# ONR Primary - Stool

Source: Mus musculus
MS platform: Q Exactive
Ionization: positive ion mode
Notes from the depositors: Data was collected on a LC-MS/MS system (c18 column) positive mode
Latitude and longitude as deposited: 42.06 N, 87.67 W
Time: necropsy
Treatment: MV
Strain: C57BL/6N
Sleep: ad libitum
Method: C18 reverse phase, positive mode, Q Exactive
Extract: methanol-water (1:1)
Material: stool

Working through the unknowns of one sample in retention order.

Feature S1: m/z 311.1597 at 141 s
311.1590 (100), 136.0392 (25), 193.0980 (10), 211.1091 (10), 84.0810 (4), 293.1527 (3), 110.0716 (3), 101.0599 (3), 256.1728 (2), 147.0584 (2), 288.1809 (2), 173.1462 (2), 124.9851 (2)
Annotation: Tentative composition C15H23N2O5+. This scan alone may not settle the call.
Peak formulas, by exact mass: m/z 311.1590 C15H23N2O5+ (precursor); m/z 136.0392 C7H6NO2+; m/z 101.0599 C5H9O2+; m/z 84.0810 C5H10N+

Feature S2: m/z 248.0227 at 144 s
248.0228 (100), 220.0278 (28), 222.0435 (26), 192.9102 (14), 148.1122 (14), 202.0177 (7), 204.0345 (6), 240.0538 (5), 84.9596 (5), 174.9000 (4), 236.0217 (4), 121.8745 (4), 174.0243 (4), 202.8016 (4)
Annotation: Reads as metal adduct ion.

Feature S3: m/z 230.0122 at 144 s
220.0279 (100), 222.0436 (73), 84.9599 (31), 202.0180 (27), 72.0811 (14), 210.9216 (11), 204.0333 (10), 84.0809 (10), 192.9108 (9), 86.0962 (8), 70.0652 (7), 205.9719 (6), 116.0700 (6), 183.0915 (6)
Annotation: Losses from the precursor: CO to 202.0180.
